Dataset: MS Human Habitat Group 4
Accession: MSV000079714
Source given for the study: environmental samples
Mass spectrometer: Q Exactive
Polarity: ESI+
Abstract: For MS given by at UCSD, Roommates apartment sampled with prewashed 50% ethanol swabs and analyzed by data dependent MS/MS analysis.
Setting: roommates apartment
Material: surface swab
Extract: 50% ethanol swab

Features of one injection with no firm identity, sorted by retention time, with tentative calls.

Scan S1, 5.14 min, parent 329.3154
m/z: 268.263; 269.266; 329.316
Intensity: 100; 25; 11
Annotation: [M+H]+ of C19H40N2O2; a weak lead is N,N-dimethyl-3-(tetradecanoylamino)propan-1-amine oxide, CCCCCCCCCCCCCC(=O)NCCC[N+](C)(C)[O-] or something close to it. Likely class: Fatty Acyls.
Ranked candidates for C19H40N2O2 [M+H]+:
  N,N-dimethyl-3-(tetradecanoylamino)propan-1-amine oxide, CCCCCCCCCCCCCC(=O)NCCC[N+](C)(C)[O-], p=0.62
  not listed, p=0.38
Annotated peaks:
  268.263 C17H34NO+ (loss of C2H7NO)
  329.316 C19H41N2O2+ precursor

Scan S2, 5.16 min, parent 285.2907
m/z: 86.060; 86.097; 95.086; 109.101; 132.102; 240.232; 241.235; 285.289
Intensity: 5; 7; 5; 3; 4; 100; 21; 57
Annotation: Likely N-[3-(Dimethylamino)propyl]dodecanamide, CCCCCCCCCCCC(=O)NCCCN(C)C or a close isomer (C17H36N2O, [M+H]+).
Ranked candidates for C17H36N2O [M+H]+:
  N-[3-(Dimethylamino)propyl]dodecanamide, CCCCCCCCCCCC(=O)NCCCN(C)C, p=0.72
  not listed, p=0.28
Annotated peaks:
  86.060 C4H8NO+
  86.097 C5H12N+
  95.086 C7H11+
  240.232 C15H30NO+ (loss of C2H7N)
  285.289 C17H37N2O+ precursor

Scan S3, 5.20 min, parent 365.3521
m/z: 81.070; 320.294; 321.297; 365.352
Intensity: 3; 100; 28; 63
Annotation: Likely N-[3-(dimethylamino)propyl]octadeca-9,12-dienamide, CCCCCC=CCC=CCCCCCCCC(=O)NCCCN(C)C or a close isomer (C23H44N2O, [M+H]+).
Ranked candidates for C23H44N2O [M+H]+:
  N-[3-(dimethylamino)propyl]octadeca-9,12-dienamide, CCCCCC=CCC=CCCCCCCCC(=O)NCCCN(C)C, p=0.72
  not listed, p=0.28
Annotated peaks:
  320.294 C21H38NO+ (loss of C2H7N)
  365.352 C23H45N2O+ precursor

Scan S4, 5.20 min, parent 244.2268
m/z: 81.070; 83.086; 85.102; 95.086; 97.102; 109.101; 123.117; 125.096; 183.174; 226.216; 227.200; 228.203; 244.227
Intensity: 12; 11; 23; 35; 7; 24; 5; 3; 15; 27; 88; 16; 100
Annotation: [M+H]+ of C14H29NO2; a weak lead is N-(3-hydroxypropyl)undecanamide, CCCCCCCCCCC(=O)NCCCO or something close to it.
Ranked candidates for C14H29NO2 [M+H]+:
  N-lauroylethanolamine, CCCCCCCCCCCC(=O)NCCO, p=0.30
  N-(3-hydroxypropyl)undecanamide, CCCCCCCCCCC(=O)NCCCO, p=0.11
  2-aminoethyl dodecanoate, CCCCCCCCCCCC(=O)OCCN, p=0.05
  not listed, p=0.54
Annotated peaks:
  81.070 C6H9+
  83.086 C6H11+
  85.102 C6H13+
  95.086 C7H11+
  97.102 C7H13+
  109.101 C8H13+
  123.117 C9H15+
  183.174 C12H23O+ (loss of C2H7NO)
  226.216 C14H28NO+ (loss of H2O)
  227.200 C14H27O2+ (loss of NH3)
  244.227 C14H30NO2+ precursor

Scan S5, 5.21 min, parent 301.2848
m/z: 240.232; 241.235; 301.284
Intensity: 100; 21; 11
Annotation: Likely lauramidopropyl dimethylamine oxide, CCCCCCCCCCCC(=O)NCCC[N+](C)(C)[O-] or a close isomer (C17H36N2O2, [M+H]+).
Ranked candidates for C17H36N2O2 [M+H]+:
  lauramidopropyl dimethylamine oxide, CCCCCCCCCCCC(=O)NCCC[N+](C)(C)[O-], p=0.76
  not listed, p=0.24
Annotated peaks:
  240.232 C15H30NO+ (loss of C2H7NO)
  301.284 C17H37N2O2+ precursor

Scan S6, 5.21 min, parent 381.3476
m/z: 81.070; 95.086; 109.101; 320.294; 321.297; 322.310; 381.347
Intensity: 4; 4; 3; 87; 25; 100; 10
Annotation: [M+H]+ of C23H44N2O2; a weak lead is CCCCCC=CCC=CCCCCCCCC(=O)NCCC[N+](C)(C)[O-] or something close to it. This scan alone may not settle the call.
Ranked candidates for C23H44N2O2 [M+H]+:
  CCCCCC=CCC=CCCCCCCCC(=O)NCCC[N+](C)(C)[O-], p=0.58
  not listed, p=0.42
Annotated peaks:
  95.086 C7H11+
  320.294 C21H38NO+ (loss of C2H7NO)
  322.310 C21H40NO+ (loss of C2H5NO)
  381.347 C23H45N2O2+ precursor

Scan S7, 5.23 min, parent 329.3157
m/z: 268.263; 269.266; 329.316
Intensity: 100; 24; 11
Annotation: [M+H]+ of C19H40N2O2; a weak lead is N,N-dimethyl-3-(tetradecanoylamino)propan-1-amine oxide, CCCCCCCCCCCCCC(=O)NCCC[N+](C)(C)[O-] or something close to it.
Ranked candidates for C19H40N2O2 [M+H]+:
  N,N-dimethyl-3-(tetradecanoylamino)propan-1-amine oxide, CCCCCCCCCCCCCC(=O)NCCC[N+](C)(C)[O-], p=0.62
  not listed, p=0.38
Annotated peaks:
  268.263 C17H34NO+ (loss of C2H7NO)
  329.316 C19H41N2O2+ precursor

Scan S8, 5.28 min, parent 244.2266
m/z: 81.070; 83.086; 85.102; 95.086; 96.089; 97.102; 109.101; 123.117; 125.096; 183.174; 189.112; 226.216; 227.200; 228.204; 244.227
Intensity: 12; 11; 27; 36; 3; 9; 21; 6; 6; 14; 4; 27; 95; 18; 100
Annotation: [M+H]+ of C14H29NO2; a weak lead is N-(3-hydroxypropyl)undecanamide, CCCCCCCCCCC(=O)NCCCO or something close to it.
Ranked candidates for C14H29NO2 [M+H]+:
  N-lauroylethanolamine, CCCCCCCCCCCC(=O)NCCO, p=0.30
  N-(3-hydroxypropyl)undecanamide, CCCCCCCCCCC(=O)NCCCO, p=0.11
  2-aminoethyl dodecanoate, CCCCCCCCCCCC(=O)OCCN, p=0.05
  not listed, p=0.54
Annotated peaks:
  81.070 C6H9+
  83.086 C6H11+
  85.102 C6H13+
  95.086 C7H11+
  97.102 C7H13+
  109.101 C8H13+
  123.117 C9H15+
  125.096 C8H13O+
  183.174 C12H23O+ (loss of C2H7NO)
  226.216 C14H28NO+ (loss of H2O)
  227.200 C14H27O2+ (loss of NH3)
  244.227 C14H30NO2+ precursor

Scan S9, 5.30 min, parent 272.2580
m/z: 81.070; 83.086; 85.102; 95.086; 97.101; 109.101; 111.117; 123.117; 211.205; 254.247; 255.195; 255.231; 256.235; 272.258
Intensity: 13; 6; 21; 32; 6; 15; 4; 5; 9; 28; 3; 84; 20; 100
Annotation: [M+H]+ of C16H33NO2; a weak lead is Myristoyl Ethanolamide, CCCCCCCCCCCCCC(=O)NCCO or something close to it. Likely class: Organonitrogen compounds.
Ranked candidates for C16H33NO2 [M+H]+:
  Myristoyl Ethanolamide, CCCCCCCCCCCCCC(=O)NCCO, p=0.64
  N-(3-hydroxypropyl)tridecanamide, CCCCCCCCCCCCC(=O)NCCCO, p=0.08
  not listed, p=0.28
Annotated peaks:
  81.070 C6H9+
  83.086 C6H11+
  85.102 C6H13+
  95.086 C7H11+
  97.101 C7H13+
  109.101 C8H13+
  111.117 C8H15+
  123.117 C9H15+
  211.205 C14H27O+ (loss of C2H7NO)
  254.247 C16H32NO+ (loss of H2O)
  272.258 C16H34NO2+ precursor

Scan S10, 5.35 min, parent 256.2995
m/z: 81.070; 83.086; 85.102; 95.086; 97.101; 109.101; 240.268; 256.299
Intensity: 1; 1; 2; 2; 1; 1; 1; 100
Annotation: Ion formula C17H38N+; adduct and structure open.
Annotated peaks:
  83.086 C6H11+
  85.102 C6H13+
  97.101 C7H13+
  240.268 C16H34N+ (loss of CH4)
  256.299 C17H38N+ precursor

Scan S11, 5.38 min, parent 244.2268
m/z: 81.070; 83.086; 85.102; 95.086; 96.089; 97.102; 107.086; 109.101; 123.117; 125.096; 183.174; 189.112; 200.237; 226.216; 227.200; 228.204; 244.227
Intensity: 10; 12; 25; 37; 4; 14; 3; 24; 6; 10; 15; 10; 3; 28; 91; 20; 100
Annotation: [M+H]+ of C14H29NO2; a weak lead is N-(3-hydroxypropyl)undecanamide, CCCCCCCCCCC(=O)NCCCO or something close to it.
Ranked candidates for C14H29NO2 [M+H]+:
  N-lauroylethanolamine, CCCCCCCCCCCC(=O)NCCO, p=0.30
  N-(3-hydroxypropyl)undecanamide, CCCCCCCCCCC(=O)NCCCO, p=0.11
  2-aminoethyl dodecanoate, CCCCCCCCCCCC(=O)OCCN, p=0.05
  not listed, p=0.54
Annotated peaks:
  81.070 C6H9+
  83.086 C6H11+
  85.102 C6H13+
  95.086 C7H11+
  97.102 C7H13+
  109.101 C8H13+
  123.117 C9H15+
  125.096 C8H13O+
  183.174 C12H23O+ (loss of C2H7NO)
  226.216 C14H28NO+ (loss of H2O)
  227.200 C14H27O2+ (loss of NH3)
  244.227 C14H30NO2+ precursor

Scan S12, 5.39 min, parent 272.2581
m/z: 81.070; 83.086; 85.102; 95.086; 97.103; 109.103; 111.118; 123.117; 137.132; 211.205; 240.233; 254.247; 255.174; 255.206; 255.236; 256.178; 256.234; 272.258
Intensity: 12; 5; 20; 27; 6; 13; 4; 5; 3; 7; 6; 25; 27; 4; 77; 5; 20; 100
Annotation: Ion formula C16H34NO2+; adduct and structure open. This scan alone may not settle the call.

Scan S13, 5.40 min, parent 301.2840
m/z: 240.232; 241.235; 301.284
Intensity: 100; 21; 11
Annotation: Likely lauramidopropyl dimethylamine oxide, CCCCCCCCCCCC(=O)NCCC[N+](C)(C)[O-] or a close isomer (C17H36N2O2, [M+H]+). Likely class: Fatty Acyls.
Ranked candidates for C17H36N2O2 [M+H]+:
  lauramidopropyl dimethylamine oxide, CCCCCCCCCCCC(=O)NCCC[N+](C)(C)[O-], p=0.76
  not listed, p=0.24
Annotated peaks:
  240.232 C15H30NO+ (loss of C2H7NO)
  301.284 C17H37N2O2+ precursor

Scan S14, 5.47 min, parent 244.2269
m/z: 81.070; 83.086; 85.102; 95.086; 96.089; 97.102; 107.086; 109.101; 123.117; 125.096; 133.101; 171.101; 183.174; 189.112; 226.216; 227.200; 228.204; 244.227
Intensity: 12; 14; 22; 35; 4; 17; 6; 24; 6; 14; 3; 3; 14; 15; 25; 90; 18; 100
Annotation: [M+H]+ of C14H29NO2; a weak lead is N-(3-hydroxypropyl)undecanamide, CCCCCCCCCCC(=O)NCCCO or something close to it.
Ranked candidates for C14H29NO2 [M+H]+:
  N-lauroylethanolamine, CCCCCCCCCCCC(=O)NCCO, p=0.30
  N-(3-hydroxypropyl)undecanamide, CCCCCCCCCCC(=O)NCCCO, p=0.11
  2-aminoethyl dodecanoate, CCCCCCCCCCCC(=O)OCCN, p=0.05
  not listed, p=0.54
Annotated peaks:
  81.070 C6H9+
  83.086 C6H11+
  85.102 C6H13+
  95.086 C7H11+
  97.102 C7H13+
  107.086 C8H11+
  109.101 C8H13+
  123.117 C9H15+
  125.096 C8H13O+
  183.174 C12H23O+ (loss of C2H7NO)
  226.216 C14H28NO+ (loss of H2O)
  227.200 C14H27O2+ (loss of NH3)
  244.227 C14H30NO2+ precursor

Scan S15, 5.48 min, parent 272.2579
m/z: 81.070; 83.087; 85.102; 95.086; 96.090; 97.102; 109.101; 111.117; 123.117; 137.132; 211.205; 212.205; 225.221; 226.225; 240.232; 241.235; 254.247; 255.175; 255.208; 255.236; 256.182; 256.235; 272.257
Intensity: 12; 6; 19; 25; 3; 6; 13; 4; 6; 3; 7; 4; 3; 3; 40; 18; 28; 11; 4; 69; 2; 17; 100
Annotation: Ion formula C16H34NO2+; adduct and structure open. This scan alone may not settle the call.
Annotated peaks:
  81.070 C6H9+
  85.102 C6H13+
  95.086 C7H11+
  97.102 C7H13+
  109.101 C8H13+
  111.117 C8H15+
  123.117 C9H15+
  137.132 C10H17+
  211.205 C14H27O+ (loss of C2H7NO)
  225.221 C15H29O+ (loss of CH5NO)
  240.232 C15H30NO+ (loss of CH4O)
  254.247 C16H32NO+ (loss of H2O)
  272.257 C16H34NO2+ precursor

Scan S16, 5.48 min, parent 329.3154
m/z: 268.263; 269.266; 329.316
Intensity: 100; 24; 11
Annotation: [M+H]+ of C19H40N2O2; a weak lead is N,N-dimethyl-3-(tetradecanoylamino)propan-1-amine oxide, CCCCCCCCCCCCCC(=O)NCCC[N+](C)(C)[O-] or something close to it.
Ranked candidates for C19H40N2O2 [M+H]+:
  N,N-dimethyl-3-(tetradecanoylamino)propan-1-amine oxide, CCCCCCCCCCCCCC(=O)NCCC[N+](C)(C)[O-], p=0.62
  not listed, p=0.38
Annotated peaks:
  268.263 C17H34NO+ (loss of C2H7NO)
  329.316 C19H41N2O2+ precursor
